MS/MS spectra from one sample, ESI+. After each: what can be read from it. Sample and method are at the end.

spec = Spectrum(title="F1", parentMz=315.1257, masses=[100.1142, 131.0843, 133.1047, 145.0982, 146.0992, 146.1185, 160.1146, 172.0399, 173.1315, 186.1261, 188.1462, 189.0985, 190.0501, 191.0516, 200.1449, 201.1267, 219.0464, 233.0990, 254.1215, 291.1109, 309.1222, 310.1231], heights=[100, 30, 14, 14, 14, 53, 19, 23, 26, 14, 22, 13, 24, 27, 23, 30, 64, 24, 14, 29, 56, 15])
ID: Ion formula C15H23O5S+; adduct and structure open. A better scan would help confirm this. Much of the strong signal is not assigned to this ion. Retention time: 205 s.

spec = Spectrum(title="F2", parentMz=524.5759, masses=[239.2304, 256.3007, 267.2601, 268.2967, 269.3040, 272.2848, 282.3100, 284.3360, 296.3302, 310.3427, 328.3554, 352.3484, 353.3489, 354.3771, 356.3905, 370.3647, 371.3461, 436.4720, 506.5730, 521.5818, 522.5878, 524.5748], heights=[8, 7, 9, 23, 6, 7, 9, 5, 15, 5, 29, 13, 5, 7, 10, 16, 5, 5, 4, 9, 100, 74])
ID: Best ion formula, uncertain: C35H74NO+. Much of the strong signal is not assigned to this ion. Retention time: 629 s.

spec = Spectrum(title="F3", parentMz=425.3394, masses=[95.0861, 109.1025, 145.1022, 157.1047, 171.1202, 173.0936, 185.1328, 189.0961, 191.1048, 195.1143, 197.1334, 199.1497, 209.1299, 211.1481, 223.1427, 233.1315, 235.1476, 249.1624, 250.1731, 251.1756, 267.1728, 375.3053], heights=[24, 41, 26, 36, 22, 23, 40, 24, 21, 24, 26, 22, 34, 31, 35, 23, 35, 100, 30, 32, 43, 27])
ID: Best ion formula, uncertain: C29H45O2+. Much of the strong signal is not assigned to this ion. Retention time: 448 s.

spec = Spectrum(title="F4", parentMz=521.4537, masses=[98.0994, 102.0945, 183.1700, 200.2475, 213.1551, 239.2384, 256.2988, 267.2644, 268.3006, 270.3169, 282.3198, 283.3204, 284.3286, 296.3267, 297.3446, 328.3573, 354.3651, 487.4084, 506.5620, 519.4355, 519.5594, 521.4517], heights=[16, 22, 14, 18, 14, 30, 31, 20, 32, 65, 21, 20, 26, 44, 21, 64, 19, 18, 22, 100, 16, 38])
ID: Formula: undetermined. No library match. Retention time: 559 s.

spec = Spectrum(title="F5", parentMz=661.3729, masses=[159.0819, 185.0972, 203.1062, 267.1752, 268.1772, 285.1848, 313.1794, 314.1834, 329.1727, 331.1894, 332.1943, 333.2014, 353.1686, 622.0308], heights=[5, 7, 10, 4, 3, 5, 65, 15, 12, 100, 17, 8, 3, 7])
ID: Best ion formula, uncertain: C40H53O8+. This ion alone may not settle the call. Retention time: 273 s.
Peaks:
  185.0972 C13H13O+
  203.1062 C13H15O2+
  267.1752 C19H23O+
  285.1848 C19H25O2+
  313.1794 C20H25O3+
  331.1894 C20H27O4+

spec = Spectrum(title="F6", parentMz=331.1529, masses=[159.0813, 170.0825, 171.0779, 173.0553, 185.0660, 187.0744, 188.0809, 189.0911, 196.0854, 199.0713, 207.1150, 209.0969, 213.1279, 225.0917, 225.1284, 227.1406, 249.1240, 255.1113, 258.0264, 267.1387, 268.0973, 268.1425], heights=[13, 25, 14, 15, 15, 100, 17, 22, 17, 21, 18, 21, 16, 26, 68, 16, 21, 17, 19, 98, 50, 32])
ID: Neutral losses: CH2O2 + H2O to 267.1387. Formula: undetermined. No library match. Retention time: 214 s.

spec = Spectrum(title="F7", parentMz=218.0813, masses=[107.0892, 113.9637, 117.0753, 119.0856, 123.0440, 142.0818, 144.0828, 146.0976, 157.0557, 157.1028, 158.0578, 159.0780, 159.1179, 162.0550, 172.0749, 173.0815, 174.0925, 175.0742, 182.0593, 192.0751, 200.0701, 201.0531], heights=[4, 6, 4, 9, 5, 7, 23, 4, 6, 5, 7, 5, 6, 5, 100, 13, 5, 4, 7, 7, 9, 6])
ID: Best ion formula, uncertain: C12H12NO3+. Retention time: 196 s.

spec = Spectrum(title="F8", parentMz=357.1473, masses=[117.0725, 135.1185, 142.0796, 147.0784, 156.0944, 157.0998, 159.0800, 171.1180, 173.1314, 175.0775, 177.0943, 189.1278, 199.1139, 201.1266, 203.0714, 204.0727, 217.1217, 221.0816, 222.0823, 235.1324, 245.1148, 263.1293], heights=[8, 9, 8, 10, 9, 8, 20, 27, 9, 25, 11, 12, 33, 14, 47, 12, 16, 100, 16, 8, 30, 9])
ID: Fragments with one fitting formula: 171.1180 C13H15+. Formula: undetermined. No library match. Retention time: 181 s.

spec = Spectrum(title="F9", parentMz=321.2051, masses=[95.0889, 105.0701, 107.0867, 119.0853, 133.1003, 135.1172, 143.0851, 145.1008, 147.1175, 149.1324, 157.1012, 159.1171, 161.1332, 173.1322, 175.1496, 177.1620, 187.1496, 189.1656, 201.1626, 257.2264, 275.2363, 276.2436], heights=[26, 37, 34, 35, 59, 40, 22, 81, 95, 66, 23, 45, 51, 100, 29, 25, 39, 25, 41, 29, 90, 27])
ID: Likely formula C19H28O4 ([M+H]+, ion C19H29O4+). Retention time: 276 s.
Peaks:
  105.0701 C8H9+
  107.0867 C8H11+
  119.0853 C9H11+
  135.1172 C10H15+
  143.0851 C11H11+
  145.1008 C11H13+
  147.1175 C11H15+
  149.1324 C11H17+
  157.1012 C12H13+
  159.1171 C12H15+
  161.1332 C12H17+
  173.1322 C13H17+

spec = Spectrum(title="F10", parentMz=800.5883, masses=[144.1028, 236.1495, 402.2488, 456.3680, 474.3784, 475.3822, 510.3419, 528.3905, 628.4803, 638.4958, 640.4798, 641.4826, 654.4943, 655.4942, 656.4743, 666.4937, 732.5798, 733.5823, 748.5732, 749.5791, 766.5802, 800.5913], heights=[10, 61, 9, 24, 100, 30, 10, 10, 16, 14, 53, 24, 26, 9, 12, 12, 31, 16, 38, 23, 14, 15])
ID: Fragments with one fitting formula: 144.1028 C7H14NO2+. Formula: undetermined. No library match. Retention time: 471 s.

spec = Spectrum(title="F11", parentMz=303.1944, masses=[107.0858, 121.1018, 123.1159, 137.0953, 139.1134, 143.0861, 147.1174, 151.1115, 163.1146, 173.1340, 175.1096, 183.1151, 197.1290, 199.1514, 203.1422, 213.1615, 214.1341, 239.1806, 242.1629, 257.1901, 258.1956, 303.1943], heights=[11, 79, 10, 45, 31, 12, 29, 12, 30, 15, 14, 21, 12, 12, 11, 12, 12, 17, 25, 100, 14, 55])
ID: Neutral losses: CH2O2 to 257.1901. Fragments with one fitting formula: 147.1174 C11H15+, 143.0861 C11H11+, 121.1018 C9H13+, 107.0858 C8H11+. Formula: undetermined. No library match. Retention time: 321 s.

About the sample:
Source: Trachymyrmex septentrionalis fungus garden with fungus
Instrument: maXis
Run details: material: fungus garden; extract: dichloromethane-methanol 2:1; strain: JKS1884; method: C18 reverse phase, ESI positive, maXis Q-TOF
Dataset: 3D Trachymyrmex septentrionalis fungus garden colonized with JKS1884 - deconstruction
